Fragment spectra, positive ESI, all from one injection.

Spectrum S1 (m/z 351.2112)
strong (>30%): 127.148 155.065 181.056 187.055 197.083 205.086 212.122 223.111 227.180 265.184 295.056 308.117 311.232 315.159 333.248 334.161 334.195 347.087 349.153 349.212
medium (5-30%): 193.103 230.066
Ion formula probably C18H32NaO5+. This ion alone may not settle the call. tR 267 s.

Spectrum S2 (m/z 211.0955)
strong (>30%): 105.032 [C7H5O+ benzoyl] 149.059 [C9H9O2+ (*CCOC(=O)c1ccccc1)]
medium (5-30%): 105.017 [C3H5O4+] 107.072 [C4H11O3+ (*OCCOCCO)] 149.012 150.043 167.039
weak (<5%): 124.053 133.060 150.062 153.069 162.009 179.039 195.123 197.006
[M+H]+ of C11H14O4, probably 2-(2-Hydroxyethoxy)ethyl benzoate, O=C(OCCOCCO)c1ccccc1. This scan alone may not settle the call. (p = 0.76). tR 269 s.
Structure candidates for C11H14O4 [M+H]+, most likely first: 76% 2-(2-Hydroxyethoxy)ethyl benzoate, O=C(OCCOCCO)c1ccccc1; 24% other

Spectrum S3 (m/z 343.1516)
strong (>30%): 163.074 [C10H11O2+ (*CC(C)OC(=O)c1ccccc1)]
medium (5-30%): 105.031 164.078
weak (<5%): 129.071 137.085 164.046 165.057 165.077 181.123 193.056 199.071 209.054 209.077 222.082 241.198 247.059 289.185 291.103 303.011 307.194 325.164 326.141
[M+H]+ of C20H22O5, probably Di(propylene glycol) dibenzoate, CC(COCC(C)OC(=O)c1ccccc1)OC(=O)c1ccccc1. This scan alone may not settle the call. (p = 0.74). tR 272 s.
Structure candidates for C20H22O5 [M+H]+, most likely first: 74% Di(propylene glycol) dibenzoate, CC(COCC(C)OC(=O)c1ccccc1)OC(=O)c1ccccc1; 5% 2-(2-benzoyloxypropoxy)propyl benzoate, CC(COC(=O)c1ccccc1)OCC(C)OC(=O)c1ccccc1; 21% other

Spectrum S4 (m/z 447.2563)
strong (>30%): 149.025 [C8H5O3+] 203.130 [C10H19O4+] 227.116 241.141 [C13H21O4+] 245.140 [C12H21O5+] 259.160 429.246 [C22H37O8+] 430.239
medium (5-30%): 149.058 [C9H9O2+] 158.102 189.114 [C9H17O4+] 193.075 227.085 [C18H11+] 242.132 246.132 259.140 260.158 343.050 411.164 411.227 431.229 [C21H35O9+] 445.221
Ion formula probably C22H39O9+. tR 275 s.

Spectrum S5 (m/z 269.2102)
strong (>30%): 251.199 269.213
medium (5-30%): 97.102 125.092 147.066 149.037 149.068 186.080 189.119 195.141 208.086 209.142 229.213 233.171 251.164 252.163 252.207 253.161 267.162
Ion formula probably C16H29O3+. This scan alone may not settle the call. tR 275 s.

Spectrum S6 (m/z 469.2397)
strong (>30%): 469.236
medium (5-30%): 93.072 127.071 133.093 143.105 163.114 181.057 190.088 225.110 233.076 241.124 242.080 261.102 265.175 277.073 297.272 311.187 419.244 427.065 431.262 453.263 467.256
The ion is C22H38NaO9+. This ion alone may not settle the call. tR 275 s.

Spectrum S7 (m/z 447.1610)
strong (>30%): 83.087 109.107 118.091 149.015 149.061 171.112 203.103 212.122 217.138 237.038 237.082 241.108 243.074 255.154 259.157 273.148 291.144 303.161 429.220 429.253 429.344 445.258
The ion is C23H27O9+. This scan alone may not settle the call. Much of the strong signal is not assigned to this ion. tR 277 s.

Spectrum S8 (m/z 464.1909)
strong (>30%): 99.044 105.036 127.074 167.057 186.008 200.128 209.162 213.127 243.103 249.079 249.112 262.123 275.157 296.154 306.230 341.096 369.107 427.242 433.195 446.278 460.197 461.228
Ion formula probably C23H30NO9+. This scan alone may not settle the call. tR 277 s.

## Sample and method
Organism: Homo sapiens
Mass spectrometer: maXis
Preparation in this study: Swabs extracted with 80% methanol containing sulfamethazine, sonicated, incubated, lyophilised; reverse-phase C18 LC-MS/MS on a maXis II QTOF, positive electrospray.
Run details: material: skin swab; treatment: decomposition of donor body outdoors; extract: 80% methanol; method: reverse phase C18, positive ESI, maXis II; clinical group: deceased
Data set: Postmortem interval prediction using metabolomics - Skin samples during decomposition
